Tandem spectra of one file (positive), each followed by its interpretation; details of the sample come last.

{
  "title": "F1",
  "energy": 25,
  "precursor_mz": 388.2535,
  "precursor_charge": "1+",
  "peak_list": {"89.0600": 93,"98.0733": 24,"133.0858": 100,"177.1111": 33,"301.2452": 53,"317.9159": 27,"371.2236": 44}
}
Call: [M+NH4]+ of C16H34O9, probably Octaethylene glycol, OCCOCCOCCOCCOCCOCCOCCOCCO. This scan alone may not settle the call. Confidence 0.71. tR 22.5 min.
Possible structures for C16H34O9 [M+NH4]+ (probability): Octaethylene glycol, OCCOCCOCCOCCOCCOCCOCCOCCO (0.71); not listed (0.29)
Peak assignments: 89.0600 C4H9O2+ from *CCOCCO; 133.0858 C6H13O3+ from *CCOCCOCCO

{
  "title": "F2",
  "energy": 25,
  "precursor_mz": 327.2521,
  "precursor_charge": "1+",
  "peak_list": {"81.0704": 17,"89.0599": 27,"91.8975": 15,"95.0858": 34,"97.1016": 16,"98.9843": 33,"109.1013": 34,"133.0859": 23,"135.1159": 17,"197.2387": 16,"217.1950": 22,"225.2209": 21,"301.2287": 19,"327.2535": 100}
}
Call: Best ion formula, uncertain: C19H35O4+. Confidence 0.78. tR 22.5 min.
Peak assignments: 81.0704 C6H9+; 95.0858 C7H11+; 97.1016 C7H13+; 109.1013 C8H13+; 217.1950 C16H25+; 225.2209 C15H29O+; 327.2535 C19H35O4+ precursor

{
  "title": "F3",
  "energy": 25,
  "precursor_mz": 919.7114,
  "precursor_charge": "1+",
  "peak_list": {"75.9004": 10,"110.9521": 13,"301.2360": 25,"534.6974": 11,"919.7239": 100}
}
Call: Best ion formula, uncertain: C55H101KNaO6+. Another ion of the same compound would help confirm this. tR 22.6 min.

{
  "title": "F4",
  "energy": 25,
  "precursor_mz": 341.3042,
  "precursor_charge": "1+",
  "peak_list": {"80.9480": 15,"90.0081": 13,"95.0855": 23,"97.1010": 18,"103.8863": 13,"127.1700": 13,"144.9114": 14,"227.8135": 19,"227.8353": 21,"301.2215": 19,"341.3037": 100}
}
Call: Best ion formula, uncertain: C21H41O3+. May be an in-source fragment. tR 22.6 min.

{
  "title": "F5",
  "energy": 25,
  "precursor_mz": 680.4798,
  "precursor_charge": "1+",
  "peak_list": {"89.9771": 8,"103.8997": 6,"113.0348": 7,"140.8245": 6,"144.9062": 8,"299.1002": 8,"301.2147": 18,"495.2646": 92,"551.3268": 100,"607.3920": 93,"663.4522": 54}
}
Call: Likely Tris(2,4-di-tert-butylphenyl)phosphate, CC(C)(C)c1ccc(OP(=O)(Oc2ccc(C(C)(C)C)cc2C(C)(C)C)Oc2ccc(C(C)(C)C)cc2C(C)(C)C)c(C(C)(C)C)c1 or a close isomer (C42H63O4P, [M+NH4]+). Confidence 0.75. tR 22.6 min.
Possible structures for C42H63O4P [M+NH4]+ (probability): Tris(2,4-di-tert-butylphenyl)phosphate, CC(C)(C)c1ccc(OP(=O)(Oc2ccc(C(C)(C)C)cc2C(C)(C)C)Oc2ccc(C(C)(C)C)cc2C(C)(C)C)c(C(C)(C)C)c1 (0.36); tris(3,5-ditert-butylphenyl) phosphate, CC(C)(C)c1cc(OP(=O)(Oc2cc(C(C)(C)C)cc(C(C)(C)C)c2)Oc2cc(C(C)(C)C)cc(C(C)(C)C)c2)cc(C(C)(C)C)c1 (0.04); not listed (0.60)
Peak assignments: 495.2646 C30H40O4P+; 551.3268 C34H48O4P+; 607.3920 C38H56O4P+; 663.4522 C42H64O4P+

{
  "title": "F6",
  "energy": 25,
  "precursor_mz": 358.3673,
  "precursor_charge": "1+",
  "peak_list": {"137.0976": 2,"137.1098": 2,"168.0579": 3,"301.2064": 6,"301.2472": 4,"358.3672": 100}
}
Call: Best ion formula, uncertain: C22H48NO2+. This scan alone may not settle the call. tR 22.6 min.

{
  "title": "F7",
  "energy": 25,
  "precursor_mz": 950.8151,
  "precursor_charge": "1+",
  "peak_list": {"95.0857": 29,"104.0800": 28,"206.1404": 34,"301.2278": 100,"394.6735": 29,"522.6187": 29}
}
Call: Best ion formula, uncertain: C61H108NO6+. tR 22.6 min.

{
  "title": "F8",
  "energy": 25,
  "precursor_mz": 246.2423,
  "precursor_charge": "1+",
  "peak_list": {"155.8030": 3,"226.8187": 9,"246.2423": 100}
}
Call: Best ion formula, uncertain: C14H32NO2+. This scan alone may not settle the call. tR 22.7 min.

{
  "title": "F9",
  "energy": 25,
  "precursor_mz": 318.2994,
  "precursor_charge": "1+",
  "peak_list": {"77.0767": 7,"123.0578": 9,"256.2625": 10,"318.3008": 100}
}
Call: Best ion formula, uncertain: C18H40NO3+. tR 22.7 min.

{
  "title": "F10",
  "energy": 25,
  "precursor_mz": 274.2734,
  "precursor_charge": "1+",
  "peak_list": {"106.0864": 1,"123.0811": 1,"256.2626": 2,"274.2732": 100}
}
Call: Ion formula C16H36NO2+; adduct and structure open. tR 22.7 min.

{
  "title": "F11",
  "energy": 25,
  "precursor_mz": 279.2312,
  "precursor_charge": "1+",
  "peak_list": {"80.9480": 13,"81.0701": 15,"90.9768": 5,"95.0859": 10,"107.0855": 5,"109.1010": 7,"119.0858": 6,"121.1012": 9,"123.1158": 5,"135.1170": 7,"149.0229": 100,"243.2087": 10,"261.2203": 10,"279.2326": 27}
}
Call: Ion formula C18H31O2+; adduct and structure open. The spectrum may be mixed. tR 22.7 min.

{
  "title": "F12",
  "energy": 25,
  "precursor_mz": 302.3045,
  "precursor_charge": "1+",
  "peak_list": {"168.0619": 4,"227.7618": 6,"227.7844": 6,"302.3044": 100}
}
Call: Best ion formula, uncertain: C18H40NO2+. tR 22.7 min.

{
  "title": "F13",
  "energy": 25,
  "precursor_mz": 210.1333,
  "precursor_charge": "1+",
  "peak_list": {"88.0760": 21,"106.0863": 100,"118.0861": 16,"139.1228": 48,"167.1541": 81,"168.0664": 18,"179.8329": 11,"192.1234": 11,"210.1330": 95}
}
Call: [M+H]+ of C8H19NO5; best candidate, uncertain: bis-tris, OCCN(CCO)C(CO)(CO)CO. The spectrum may be mixed. tR 22.7 min.

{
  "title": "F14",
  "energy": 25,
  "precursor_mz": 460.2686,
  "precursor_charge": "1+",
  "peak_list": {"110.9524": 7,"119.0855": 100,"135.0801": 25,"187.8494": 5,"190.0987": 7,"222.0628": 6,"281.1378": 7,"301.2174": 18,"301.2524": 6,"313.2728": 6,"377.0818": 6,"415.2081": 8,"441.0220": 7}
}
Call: Best ion formula, uncertain: C26H38NO6+. Confidence 0.87. tR 22.8 min.
Peak assignments: 119.0855 C9H11+; 135.0801 C9H11O+; 281.1378 C15H21O5+; 301.2174 C20H29O2+; 301.2524 C21H33O+

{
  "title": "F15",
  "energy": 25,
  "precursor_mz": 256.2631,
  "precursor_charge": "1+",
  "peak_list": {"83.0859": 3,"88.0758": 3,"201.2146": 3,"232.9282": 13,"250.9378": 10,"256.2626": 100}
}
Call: Best ion formula, uncertain: C16H34NO+. tR 22.8 min.

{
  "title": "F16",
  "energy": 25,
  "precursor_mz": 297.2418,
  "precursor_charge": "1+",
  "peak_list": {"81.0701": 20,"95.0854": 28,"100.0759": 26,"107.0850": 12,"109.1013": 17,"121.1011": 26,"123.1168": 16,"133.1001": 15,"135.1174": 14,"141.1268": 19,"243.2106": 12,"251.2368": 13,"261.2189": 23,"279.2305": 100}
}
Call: Ion formula C18H33O3+; adduct and structure open. tR 22.8 min.

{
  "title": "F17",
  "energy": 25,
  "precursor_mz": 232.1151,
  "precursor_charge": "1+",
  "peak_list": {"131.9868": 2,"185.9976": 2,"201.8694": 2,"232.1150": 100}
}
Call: Best ion formula, uncertain: C8H19NNaO5+. Another ion of the same compound would help confirm this. tR 22.8 min.

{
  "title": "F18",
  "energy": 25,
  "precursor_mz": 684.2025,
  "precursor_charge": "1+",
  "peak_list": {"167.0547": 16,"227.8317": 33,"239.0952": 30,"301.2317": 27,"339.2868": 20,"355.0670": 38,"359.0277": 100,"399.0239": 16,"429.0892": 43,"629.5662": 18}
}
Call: Likely siloxane background ion. Confidence 0.95. tR 22.8 min.

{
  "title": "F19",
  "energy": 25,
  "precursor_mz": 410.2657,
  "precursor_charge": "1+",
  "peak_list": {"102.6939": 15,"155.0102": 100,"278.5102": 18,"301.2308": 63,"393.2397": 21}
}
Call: Tentatively CPA(16:0/0:0), CCCCCCCCCCCCCCCC(=O)OCC1COP(=O)(O)O1 or a related isomer (C19H37O6P, [M+NH4]+). This scan alone may not settle the call. Confidence 0.62. tR 22.8 min.
Possible structures for C19H37O6P [M+NH4]+ (probability): CPA(16:0/0:0), CCCCCCCCCCCCCCCC(=O)OCC1COP(=O)(O)O1 (0.62); not listed (0.38)
Peak assignments: 155.0102 C3H8O5P+; 393.2397 C19H38O6P+

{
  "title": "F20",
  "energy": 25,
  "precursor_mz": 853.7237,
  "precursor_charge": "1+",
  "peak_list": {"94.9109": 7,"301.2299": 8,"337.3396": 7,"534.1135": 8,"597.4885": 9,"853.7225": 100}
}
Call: Best ion formula, uncertain: C53H98NaO6+. This scan alone may not settle the call. tR 22.8 min.

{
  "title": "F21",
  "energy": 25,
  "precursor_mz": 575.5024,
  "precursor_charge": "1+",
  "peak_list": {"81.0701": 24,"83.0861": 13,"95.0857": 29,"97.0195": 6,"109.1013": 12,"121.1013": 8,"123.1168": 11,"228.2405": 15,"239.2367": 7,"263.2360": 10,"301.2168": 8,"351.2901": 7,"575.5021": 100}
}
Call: Best ion formula, uncertain: C37H67O4+. Confidence 0.83. tR 22.9 min.
Peak assignments: 81.0701 C6H9+; 83.0861 C6H11+; 95.0857 C7H11+; 109.1013 C8H13+; 121.1013 C9H13+; 123.1168 C9H15+; 239.2367 C16H31O+; 301.2168 C20H29O2+; 351.2901 C22H39O3+; 575.5021 C37H67O4+ precursor

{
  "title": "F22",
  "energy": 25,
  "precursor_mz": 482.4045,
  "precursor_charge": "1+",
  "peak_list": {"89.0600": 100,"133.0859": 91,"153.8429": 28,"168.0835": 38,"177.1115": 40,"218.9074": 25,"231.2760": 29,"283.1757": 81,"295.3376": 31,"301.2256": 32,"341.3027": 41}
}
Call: Best ion formula, uncertain: C25H56NO7+. This scan alone may not settle the call. Confidence 0.70. tR 22.9 min.
Possible structures for C25H52O7 [M+NH4]+ (probability): CCCCCCCCCCCCCOCCOCCOCCOCCOCCOCCO (0.27); not listed (0.73)
Peak assignments: 283.1757 C12H27O7+

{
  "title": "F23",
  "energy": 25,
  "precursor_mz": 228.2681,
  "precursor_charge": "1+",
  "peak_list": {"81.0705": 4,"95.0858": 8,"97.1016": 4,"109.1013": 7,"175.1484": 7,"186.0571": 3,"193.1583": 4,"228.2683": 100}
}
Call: Best ion formula, uncertain: C15H34N+. The spectrum may be mixed. tR 22.9 min.

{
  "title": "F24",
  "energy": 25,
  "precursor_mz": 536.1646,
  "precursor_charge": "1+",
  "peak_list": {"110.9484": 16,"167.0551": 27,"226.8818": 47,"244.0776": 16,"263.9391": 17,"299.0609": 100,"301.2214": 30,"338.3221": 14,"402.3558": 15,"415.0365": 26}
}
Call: Likely siloxane background ion. Confidence 0.95. tR 22.9 min.

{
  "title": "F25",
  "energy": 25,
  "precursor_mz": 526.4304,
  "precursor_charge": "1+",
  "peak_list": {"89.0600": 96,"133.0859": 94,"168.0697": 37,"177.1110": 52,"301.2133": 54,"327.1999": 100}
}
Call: Ion formula C27H60NO8+; adduct and structure open. This scan alone may not settle the call. tR 22.9 min.

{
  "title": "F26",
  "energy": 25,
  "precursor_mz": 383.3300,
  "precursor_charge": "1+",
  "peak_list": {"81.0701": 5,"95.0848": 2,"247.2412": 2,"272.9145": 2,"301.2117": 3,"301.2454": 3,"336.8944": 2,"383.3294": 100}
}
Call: Ion formula C27H43O+; adduct and structure open. This scan alone may not settle the call. tR 22.9 min.

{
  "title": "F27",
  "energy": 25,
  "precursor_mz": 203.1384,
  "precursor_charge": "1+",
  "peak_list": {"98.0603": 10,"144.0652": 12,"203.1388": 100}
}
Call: Ion C9H19N2O3+, likely [M+H]+ of C9H18N2O3; structure open. Confidence 0.70. tR 23.0 min.
Peak assignments: 98.0603 C5H8NO+; 144.0652 C6H10NO3+; 203.1388 C9H19N2O3+ precursor

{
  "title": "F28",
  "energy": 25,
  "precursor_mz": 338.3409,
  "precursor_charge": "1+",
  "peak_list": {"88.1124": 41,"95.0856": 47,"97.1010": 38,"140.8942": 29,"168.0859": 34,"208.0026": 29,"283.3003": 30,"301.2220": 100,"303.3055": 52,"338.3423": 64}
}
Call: Best ion formula, uncertain: C22H44NO+. Confidence 0.82. tR 23.0 min.
Peak assignments: 88.1124 C5H14N+; 95.0856 C7H11+; 97.1010 C7H13+; 283.3003 C19H39O+; 303.3055 C22H39+; 338.3423 C22H44NO+ precursor

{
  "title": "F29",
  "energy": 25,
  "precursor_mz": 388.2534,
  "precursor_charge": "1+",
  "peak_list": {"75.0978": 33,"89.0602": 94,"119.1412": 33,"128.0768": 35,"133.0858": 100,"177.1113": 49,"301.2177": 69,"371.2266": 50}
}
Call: [M+NH4]+ of C16H34O9; best candidate, uncertain: Octaethylene glycol, OCCOCCOCCOCCOCCOCCOCCOCCO. This scan alone may not settle the call. Confidence 0.57. tR 23.0 min.
Possible structures for C16H34O9 [M+NH4]+ (probability): Octaethylene glycol, OCCOCCOCCOCCOCCOCCOCCOCCO (0.57); not listed (0.43)
Peak assignments: 89.0602 C4H9O2+; 133.0858 C6H13O3+; 371.2266 C16H35O9+

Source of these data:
Species: Mus musculus
Acquired on: Thermo Q Exactive Plus Orbitrap
Method: positive mode, reversed phase C18
Material: liver
Genotype: wild type
Treatment: 24 h fasting, no NAC
Sample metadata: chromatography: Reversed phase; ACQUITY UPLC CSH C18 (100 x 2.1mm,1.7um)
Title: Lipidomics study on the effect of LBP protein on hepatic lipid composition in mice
